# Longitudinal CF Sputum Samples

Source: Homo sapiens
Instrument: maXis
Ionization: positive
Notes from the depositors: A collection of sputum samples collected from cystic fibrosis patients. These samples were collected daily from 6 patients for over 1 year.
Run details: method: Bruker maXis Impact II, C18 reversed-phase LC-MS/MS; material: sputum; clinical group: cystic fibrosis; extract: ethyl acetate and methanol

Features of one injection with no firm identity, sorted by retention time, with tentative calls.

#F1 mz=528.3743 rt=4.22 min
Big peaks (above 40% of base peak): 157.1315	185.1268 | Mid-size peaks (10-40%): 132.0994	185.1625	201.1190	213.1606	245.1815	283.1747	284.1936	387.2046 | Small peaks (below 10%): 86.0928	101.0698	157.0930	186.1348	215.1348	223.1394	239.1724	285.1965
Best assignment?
Best ion formula, uncertain: C26H50N5O6+. Likely class: Carboxylic acids and derivatives.
Candidates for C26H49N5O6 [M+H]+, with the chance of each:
- 15% CC(C)CC(N)C(=O)NC(C(=O)NC(C)C(=O)NC(CC(C)C)C(=O)NC(CC(C)C)C(=O)O)C(C)C
- 3% CCC(C)C(N)C(=O)NC(C(=O)NC(C)C(=O)NC(CC(C)C)C(=O)NC(C(=O)O)C(C)CC)C(C)C (in silico)
- 82% other
Peak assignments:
- 101.0698: C4H9N2O+
- 157.1315: C8H17N2O+
- 185.1268: C9H17N2O2+
- 185.1625: C10H21N2O+
- 239.1724: C13H23N2O2+
- 283.1747: C13H23N4O3+
- 284.1936: C14H26N3O3+

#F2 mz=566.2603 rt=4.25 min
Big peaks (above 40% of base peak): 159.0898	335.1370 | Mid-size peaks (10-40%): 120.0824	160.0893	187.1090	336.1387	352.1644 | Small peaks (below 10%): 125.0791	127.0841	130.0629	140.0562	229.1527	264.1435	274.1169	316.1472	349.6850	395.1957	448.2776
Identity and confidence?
Best ion formula, uncertain: C29H36N5O7+. Likely class: Polypeptides.
Peak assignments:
- 159.0898: C10H11N2+
- 187.1090: C11H13N3+•
- 229.1527: C11H21N2O3+
- 274.1169: C14H16N3O3+
- 316.1472: C13H22N3O6+
- 335.1370: C20H19N2O3+

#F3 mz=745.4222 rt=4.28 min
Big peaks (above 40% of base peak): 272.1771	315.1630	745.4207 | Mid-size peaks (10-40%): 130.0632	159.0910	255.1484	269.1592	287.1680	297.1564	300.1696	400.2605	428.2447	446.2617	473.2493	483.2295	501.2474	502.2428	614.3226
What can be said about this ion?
Ion C36H57N8O9+, likely [M+H]+ of C36H56N8O9; structure open. Likely class: Polypeptides. A better scan would help confirm this.
Peak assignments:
- 130.0632: C9H8N+
- 159.0910: C10H11N2+
- 255.1484: C16H19N2O+
- 269.1592: C12H21N4O3+
- 287.1680: C12H23N4O4+
- 501.2474: C20H35N7O8+•
- 502.2428: C19H34N8O8+•
- 614.3226: C30H44N7O7+ (loss of C6H13NO2)
- 745.4207: C36H57N8O9+ (precursor)

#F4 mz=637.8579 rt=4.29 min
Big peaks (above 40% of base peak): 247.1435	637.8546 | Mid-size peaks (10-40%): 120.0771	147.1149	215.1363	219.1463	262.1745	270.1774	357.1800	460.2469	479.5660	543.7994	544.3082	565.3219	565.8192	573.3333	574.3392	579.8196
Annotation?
Fragments with one fitting formula: 147.1149 C11H15+. Formula: undetermined. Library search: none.

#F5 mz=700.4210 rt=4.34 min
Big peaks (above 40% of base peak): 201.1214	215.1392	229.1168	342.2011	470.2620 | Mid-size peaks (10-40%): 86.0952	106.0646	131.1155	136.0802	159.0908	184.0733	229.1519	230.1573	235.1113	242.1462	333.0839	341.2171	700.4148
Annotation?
The ion is C32H58N7O10+. Likely class: Carboxylic acids and derivatives. A better scan would help confirm this.
Peak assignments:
- 86.0952: C5H12N+
- 106.0646: C7H8N+
- 159.0908: C10H11N2+
- 201.1214: C9H17N2O3+
- 215.1392: C13H17N3+•
- 229.1519: C11H21N2O3+
- 242.1462: C9H18N6O2+•
- 700.4148: C32H58N7O10+ (precursor)

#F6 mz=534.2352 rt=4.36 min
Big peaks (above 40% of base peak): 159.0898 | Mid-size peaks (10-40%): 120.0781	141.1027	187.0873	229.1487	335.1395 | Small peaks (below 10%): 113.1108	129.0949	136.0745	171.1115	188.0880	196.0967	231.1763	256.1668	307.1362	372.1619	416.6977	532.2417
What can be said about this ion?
Ion C28H32N5O6+, likely [M+H]+ of C28H31N5O6; structure open. A better scan would help confirm this.
Candidates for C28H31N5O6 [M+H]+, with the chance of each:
- 12% CC(NC(=O)C1CCC(=O)N1)C(=O)NC(Cc1c[nH]c2ccccc12)C(=O)NC(Cc1ccccc1)C(=O)O (in silico)
- 88% other
Peak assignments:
- 136.0745: C8H10NO+
- 159.0898: C10H11N2+
- 171.1115: C8H15N2O2+
- 256.1668: C17H22NO+
- 307.1362: C14H19N4O4+
- 335.1395: C25H19O+ (loss of C3H13N5O5)
- 372.1619: C18H22N5O4+ (loss of C10H10O2)

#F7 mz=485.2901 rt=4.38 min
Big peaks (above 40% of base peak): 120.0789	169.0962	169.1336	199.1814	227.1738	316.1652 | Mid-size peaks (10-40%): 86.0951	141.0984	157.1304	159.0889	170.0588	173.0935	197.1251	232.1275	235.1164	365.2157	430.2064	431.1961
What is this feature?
Fragments with one fitting formula: 120.0789 C8H10N+, 86.0951 C5H12N+. Often a marker: 120.0789 (phenylalanine immonium), 86.0951 (leucine or isoleucine immonium); isomers are possible. Formula: undetermined. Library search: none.

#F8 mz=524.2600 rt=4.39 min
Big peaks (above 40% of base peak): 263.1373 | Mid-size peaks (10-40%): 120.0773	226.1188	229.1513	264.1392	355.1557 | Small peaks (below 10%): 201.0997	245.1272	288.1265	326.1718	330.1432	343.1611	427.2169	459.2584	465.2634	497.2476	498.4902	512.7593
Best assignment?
Best ion formula, uncertain: C30H38NO7+. A better scan would help confirm this.

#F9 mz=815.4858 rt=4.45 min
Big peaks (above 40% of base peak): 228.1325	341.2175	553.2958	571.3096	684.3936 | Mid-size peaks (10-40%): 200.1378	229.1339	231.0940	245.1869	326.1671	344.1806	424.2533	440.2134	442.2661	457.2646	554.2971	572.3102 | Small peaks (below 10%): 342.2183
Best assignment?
Best ion formula, uncertain: C37H67N8O12+.
Peak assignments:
- 200.1378: C9H18N3O2+
- 228.1325: C10H18N3O3+
- 245.1869: C17H25O+
- 326.1671: C15H24N3O5+
- 571.3096: C29H47O11+

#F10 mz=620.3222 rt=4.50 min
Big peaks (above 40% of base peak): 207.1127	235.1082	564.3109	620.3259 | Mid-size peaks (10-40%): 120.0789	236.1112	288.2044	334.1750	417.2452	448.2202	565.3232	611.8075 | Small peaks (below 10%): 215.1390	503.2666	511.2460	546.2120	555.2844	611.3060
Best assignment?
Fragments with one fitting formula: 120.0789 C8H10N+. Often a marker: 120.0789 (phenylalanine immonium); isomers are possible. Formula: undetermined. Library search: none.

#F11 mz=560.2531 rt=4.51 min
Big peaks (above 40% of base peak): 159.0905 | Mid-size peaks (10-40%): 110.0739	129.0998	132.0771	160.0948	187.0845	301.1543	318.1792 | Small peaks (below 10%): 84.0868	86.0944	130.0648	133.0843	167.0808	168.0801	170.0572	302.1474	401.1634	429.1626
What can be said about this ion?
Best ion formula, uncertain: C27H38N5O6S+.
Peak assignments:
- 130.0648: C9H8N+
- 159.0905: C10H11N2+
- 167.0808: C8H11N2O2+
- 168.0801: C12H10N+
- 187.0845: C11H11N2O+
- 318.1792: C17H24N3O3+
- 401.1634: C25H25N2OS+ (loss of C2H13N3O5)

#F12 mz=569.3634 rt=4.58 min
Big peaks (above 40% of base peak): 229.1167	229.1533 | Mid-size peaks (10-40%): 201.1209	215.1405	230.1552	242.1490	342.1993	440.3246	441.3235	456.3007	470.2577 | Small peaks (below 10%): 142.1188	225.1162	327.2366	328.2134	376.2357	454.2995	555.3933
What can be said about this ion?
Best ion formula, uncertain: C27H49N6O7+. A better scan would help confirm this.
Peak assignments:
- 201.1209: C9H17N2O3+
- 215.1405: C15H19O+
- 225.1162: C6H17N4O5+
- 229.1533: C11H21N2O3+
- 327.2366: C16H31N4O3+
- 342.1993: C16H28N3O5+
- 376.2357: C24H30N3O+ (loss of C3H19N3O6)
- 440.3246: C25H40N6O+•
- 441.3235: C19H45N4O7+ (loss of C8H4N2)
- 454.2995: C22H40N5O5+ (loss of C5H9NO2)
- 456.3007: C23H42N3O6+ (loss of C4H7N3O)
- 470.2577: C21H36N5O7+ (loss of C6H13N)

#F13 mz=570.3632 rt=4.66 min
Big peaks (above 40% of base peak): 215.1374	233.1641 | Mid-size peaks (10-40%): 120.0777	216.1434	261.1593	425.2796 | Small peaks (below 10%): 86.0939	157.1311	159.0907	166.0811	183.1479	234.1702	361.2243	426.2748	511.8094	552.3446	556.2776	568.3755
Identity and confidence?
Best ion formula, uncertain: C31H48N5O5+.
Peak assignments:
- 159.0907: C10H11N2+
- 166.0811: C4H12N3O4+
- 183.1479: C10H19N2O+
- 215.1374: C10H19N2O3+
- 233.1641: C14H21N2O+
- 361.2243: C24H29N2O+
- 425.2796: C29H35N3+•

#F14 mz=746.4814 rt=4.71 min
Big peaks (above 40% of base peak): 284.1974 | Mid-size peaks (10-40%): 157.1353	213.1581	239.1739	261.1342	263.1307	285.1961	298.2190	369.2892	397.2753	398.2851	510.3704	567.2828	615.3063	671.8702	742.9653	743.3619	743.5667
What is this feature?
Best ion formula, uncertain: C38H64N7O8+. A better scan would help confirm this.
Peak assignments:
- 213.1581: C11H21N2O2+
- 239.1739: C13H23N2O2+
- 261.1342: C15H19NO3+•
- 284.1974: C19H26NO+
- 298.2190: C9H28N7O4+
- 369.2892: C24H37N2O+

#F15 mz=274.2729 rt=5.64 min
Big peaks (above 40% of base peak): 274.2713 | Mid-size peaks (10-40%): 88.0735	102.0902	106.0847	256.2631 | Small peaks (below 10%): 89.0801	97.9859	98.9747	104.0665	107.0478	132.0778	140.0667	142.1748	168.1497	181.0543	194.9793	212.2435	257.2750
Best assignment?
The ion is C16H36NO2+.

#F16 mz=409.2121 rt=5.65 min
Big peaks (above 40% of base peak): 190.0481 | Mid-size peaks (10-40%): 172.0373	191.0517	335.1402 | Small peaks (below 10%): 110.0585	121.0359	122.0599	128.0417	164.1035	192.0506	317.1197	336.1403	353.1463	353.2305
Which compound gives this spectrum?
Best ion formula, uncertain: C24H29N2O4+. A better scan would help confirm this.
Peak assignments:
- 110.0585: C6H8NO+
- 122.0599: C7H8NO+
- 172.0373: C10H6NO2+
- 190.0481: C10H8NO3+
- 353.1463: C20H21N2O4+ (loss of C4H8)

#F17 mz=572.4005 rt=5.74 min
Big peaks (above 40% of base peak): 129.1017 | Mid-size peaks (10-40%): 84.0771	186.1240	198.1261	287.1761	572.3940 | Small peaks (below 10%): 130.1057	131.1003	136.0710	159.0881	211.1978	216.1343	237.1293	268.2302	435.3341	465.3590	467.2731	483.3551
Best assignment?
Best ion formula, uncertain: C28H54N5O7+. A better scan would help confirm this.
Peak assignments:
- 129.1017: C6H13N2O+
- 136.0710: C3H10N3O3+
- 198.1261: C14H16N+
- 287.1761: C22H23+
- 465.3590: C22H49N4O6+ (loss of C6H5NO)
- 572.3940: C28H54N5O7+ (precursor)

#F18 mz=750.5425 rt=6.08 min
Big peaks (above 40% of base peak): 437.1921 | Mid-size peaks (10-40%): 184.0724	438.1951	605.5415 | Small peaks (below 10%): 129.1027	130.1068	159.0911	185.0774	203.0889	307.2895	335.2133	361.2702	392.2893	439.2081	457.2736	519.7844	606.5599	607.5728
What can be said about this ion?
Best ion formula, uncertain: C43H77NO7P+. Likely class: Glycerophospholipids.
Peak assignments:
- 361.2702: C23H37O3+
- 437.1921: C22H32NO6P+•
- 605.5415: C39H73O4+ (loss of C4H4NO3P)

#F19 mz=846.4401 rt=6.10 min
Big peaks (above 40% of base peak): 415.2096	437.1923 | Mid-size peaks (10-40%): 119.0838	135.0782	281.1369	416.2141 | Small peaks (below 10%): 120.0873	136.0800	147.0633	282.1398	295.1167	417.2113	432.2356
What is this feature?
Ion C48H64NO12+, likely [2M+NH4]+ of C24H30O6; structure open. Another ion of the same compound would help confirm this.
Peak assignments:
- 119.0838: C9H11+
- 281.1369: C15H21O5+
- 415.2096: C24H31O6+
- 437.1923: C26H29O6+

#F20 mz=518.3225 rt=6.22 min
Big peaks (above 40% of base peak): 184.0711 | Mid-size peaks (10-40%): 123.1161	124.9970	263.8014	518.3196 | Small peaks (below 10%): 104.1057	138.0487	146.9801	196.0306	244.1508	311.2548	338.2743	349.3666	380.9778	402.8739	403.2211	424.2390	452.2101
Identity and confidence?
Probably LPC 18:3, C26H48NO7P, as [M+H]+.
Peak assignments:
- 104.1057: C5H14NO+
- 123.1161: C9H15+
- 244.1508: C12H22NO4+
- 311.2548: C19H35O3+
- 403.2211: C20H36O6P+ (loss of C6H13NO)
- 518.3196: C26H49NO7P+ (precursor)

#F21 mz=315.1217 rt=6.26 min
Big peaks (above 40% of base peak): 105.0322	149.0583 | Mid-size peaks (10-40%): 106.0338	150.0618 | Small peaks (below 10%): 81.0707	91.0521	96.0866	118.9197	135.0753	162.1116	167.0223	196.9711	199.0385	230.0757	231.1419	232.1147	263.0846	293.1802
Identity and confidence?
[M+H]+ of C18H18O5, probably Diethylene glycol dibenzoate, O=C(OCCOCCOC(=O)c1ccccc1)c1ccccc1. Likely class: Benzene and substituted derivatives.
Candidates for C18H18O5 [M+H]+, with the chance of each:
- 71% Diethylene glycol dibenzoate, O=C(OCCOCCOC(=O)c1ccccc1)c1ccccc1
- 29% other
Peak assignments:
- 105.0322: C7H5O+ benzoyl
- 149.0583: C9H9O2+ (loss of C9H10O3)
- 199.0385: C12H7O3+ (loss of C6H12O2)

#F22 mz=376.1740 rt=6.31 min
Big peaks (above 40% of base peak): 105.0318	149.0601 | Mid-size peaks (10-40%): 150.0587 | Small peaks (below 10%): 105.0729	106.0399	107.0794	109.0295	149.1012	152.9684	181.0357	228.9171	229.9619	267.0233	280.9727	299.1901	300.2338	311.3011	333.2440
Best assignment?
The ion is C20H26NO6+. A better scan would help confirm this.

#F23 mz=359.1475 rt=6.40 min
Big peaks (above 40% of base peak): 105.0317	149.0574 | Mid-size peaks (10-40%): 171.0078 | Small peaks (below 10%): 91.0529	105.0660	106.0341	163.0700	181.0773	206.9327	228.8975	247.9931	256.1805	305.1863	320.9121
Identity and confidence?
Best ion formula, uncertain: C20H23O6+. Another ion of the same compound would help confirm this. Some main peaks are unassigned, so the spectrum may be mixed.

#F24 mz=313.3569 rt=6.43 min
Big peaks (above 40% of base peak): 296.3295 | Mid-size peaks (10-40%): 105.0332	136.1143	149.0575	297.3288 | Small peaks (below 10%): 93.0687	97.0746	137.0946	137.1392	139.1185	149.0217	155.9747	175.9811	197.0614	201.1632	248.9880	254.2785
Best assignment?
Best ion formula, uncertain: C20H45N2+. Likely class: Organonitrogen compounds.
Peak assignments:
- 296.3295: C20H42N+ (loss of NH3)

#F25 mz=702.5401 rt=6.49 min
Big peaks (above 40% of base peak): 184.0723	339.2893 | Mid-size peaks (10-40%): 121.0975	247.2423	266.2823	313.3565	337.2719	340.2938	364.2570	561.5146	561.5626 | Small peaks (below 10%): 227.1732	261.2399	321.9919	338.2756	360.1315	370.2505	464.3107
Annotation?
Best ion formula, uncertain: C39H77NO7P+. Likely class: Glycerophospholipids.
Peak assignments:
- 261.2399: C15H33O3+
- 266.2823: C18H36N+
- 337.2719: C21H37O3+
- 339.2893: C24H37N+•
- 364.2570: C18H39NO4P+
- 464.3107: C23H47NO6P+
